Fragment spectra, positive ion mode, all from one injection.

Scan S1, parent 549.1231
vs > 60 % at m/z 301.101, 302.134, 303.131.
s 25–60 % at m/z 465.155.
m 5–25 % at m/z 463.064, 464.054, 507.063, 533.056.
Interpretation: Tentative composition C25H25O14+. A better scan would help confirm this. Observed at 51.4 min. Collision energy 35.

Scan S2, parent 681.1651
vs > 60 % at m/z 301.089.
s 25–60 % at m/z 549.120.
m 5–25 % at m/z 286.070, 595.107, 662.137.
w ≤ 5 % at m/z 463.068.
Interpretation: Tentative formulas, best first: C24H34N4O17P+, score 0.15. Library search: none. The spectrum may be mixed. Observed at 51.2 min. Collision energy 35.

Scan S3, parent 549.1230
vs > 60 % at m/z 301.159.
m 5–25 % at m/z 302.131 [C21H18O2+•], 463.101.
w ≤ 5 % at m/z 505.028.
Interpretation: Tentative composition C25H25O14+. A better scan would help confirm this. Estimated probability 0.84. Observed at 51.3 min. Collision energy 35.

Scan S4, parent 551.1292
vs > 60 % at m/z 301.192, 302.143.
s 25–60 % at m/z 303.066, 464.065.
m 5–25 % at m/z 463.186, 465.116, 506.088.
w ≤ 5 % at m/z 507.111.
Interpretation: Tentative formulas, best first: C24H29ClNaO11+, score 0.09. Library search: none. Observed at 50.9 min. Collision energy 35.

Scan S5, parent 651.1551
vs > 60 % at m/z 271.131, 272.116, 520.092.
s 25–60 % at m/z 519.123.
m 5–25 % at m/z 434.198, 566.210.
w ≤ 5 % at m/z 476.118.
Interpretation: The ion is C29H31O17+. A better scan would help confirm this. Some main peaks are unassigned, so the spectrum may be mixed. Observed at 50.9 min. Collision energy 35.

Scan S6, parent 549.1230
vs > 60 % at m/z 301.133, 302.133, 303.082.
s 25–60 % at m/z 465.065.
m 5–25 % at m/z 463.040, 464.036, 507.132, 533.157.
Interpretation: Tentative composition C25H25O14+. A better scan would help confirm this. Observed at 51.4 min. Collision energy 35.

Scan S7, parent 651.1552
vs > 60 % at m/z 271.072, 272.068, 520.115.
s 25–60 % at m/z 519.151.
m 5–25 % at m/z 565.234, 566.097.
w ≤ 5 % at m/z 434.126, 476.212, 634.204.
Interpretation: Tentative formulas, best first: C21H37N2O17P2+, score 0.11. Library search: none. Observed at 51.3 min. Collision energy 35.

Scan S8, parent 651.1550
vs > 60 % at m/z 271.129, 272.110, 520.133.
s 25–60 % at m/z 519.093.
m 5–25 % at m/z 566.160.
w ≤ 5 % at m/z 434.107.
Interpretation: The ion is C29H31O17+. A better scan would help confirm this. Observed at 50.9 min. Collision energy 35.

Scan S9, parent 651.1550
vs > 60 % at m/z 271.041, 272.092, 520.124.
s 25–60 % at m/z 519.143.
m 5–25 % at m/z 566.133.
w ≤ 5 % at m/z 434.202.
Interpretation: The ion is C29H31O17+. A better scan would help confirm this. Observed at 50.9 min. Collision energy 35.

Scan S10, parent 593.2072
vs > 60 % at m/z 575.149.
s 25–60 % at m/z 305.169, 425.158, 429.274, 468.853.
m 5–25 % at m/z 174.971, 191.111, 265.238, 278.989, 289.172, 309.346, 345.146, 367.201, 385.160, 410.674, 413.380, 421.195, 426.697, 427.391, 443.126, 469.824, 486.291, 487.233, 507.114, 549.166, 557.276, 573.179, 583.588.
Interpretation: Tentative composition C25H37O16+. Another ion of the same compound would help confirm this. Some main peaks are unassigned, so the spectrum may be mixed. Observed at 51.5 min. Collision energy 35.

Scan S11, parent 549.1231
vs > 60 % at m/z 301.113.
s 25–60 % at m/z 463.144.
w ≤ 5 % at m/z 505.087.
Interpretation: Tentative composition C25H25O14+. A better scan would help confirm this. Observed at 51.2 min. Collision energy 35.

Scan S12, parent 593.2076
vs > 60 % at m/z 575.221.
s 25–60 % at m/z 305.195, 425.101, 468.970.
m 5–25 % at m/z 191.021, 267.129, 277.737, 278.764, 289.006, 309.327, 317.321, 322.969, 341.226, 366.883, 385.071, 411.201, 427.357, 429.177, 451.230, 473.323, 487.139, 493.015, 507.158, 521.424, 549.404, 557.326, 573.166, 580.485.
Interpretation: Tentative composition C25H37O16+. Another ion of the same compound would help confirm this. Some main peaks are unassigned, so the spectrum may be mixed. Observed at 51.5 min. Collision energy 35.

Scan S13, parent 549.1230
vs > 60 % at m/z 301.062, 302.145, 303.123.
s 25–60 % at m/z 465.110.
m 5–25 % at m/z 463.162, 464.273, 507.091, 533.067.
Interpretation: Tentative composition C25H25O14+. A better scan would help confirm this. Some main peaks are unassigned, so the spectrum may be mixed. Observed at 50.9 min. Collision energy 35.

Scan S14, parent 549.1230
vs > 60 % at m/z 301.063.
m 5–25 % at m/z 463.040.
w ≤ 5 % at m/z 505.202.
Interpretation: Tentative composition C25H25O14+. A better scan would help confirm this. Observed at 51.3 min. Collision energy 35.

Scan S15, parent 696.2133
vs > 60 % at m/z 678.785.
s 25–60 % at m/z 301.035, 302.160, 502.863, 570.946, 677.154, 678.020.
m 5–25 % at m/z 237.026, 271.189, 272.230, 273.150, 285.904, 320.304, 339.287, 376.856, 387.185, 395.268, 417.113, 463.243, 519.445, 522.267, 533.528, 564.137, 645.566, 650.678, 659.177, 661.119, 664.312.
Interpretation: Tentative composition C31H38NO17+. Some main peaks are unassigned, so the spectrum may be mixed. Observed at 51.2 min. Collision energy 35.

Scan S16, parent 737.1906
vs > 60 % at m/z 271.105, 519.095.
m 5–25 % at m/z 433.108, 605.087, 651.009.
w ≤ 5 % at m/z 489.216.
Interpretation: Tentative formulas, best first: C38H33N4O10S+, score 0.11. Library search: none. Observed at 50.9 min. Collision energy 35.

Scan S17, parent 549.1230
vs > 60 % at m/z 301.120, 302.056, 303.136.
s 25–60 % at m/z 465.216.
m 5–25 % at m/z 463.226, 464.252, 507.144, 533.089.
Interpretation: Tentative composition C25H25O14+. A better scan would help confirm this. Observed at 51.3 min. Collision energy 35.

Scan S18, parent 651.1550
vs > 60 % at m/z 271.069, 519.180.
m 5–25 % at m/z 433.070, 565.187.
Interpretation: The ion is C29H31O17+. A better scan would help confirm this. Some main peaks are unassigned, so the spectrum may be mixed. Observed at 50.9 min. Collision energy 35.

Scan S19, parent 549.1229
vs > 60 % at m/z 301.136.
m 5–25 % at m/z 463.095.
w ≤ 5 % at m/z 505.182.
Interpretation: Tentative composition C25H25O14+. A better scan would help confirm this. Some main peaks are unassigned, so the spectrum may be mixed. Observed at 51.2 min. Collision energy 35.

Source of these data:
Listed for the study as a whole: Petroselinum crispum, blank sample
Acquired on: LTQ-FT (Thermo Fisher Scientific)
Run details: organism: Petroselinum crispum; treatment: greenhouse grown, 15N labeled; tissue: shoot; cultivar: Paramount
Title: LC-MS analysis of parsley
Accession: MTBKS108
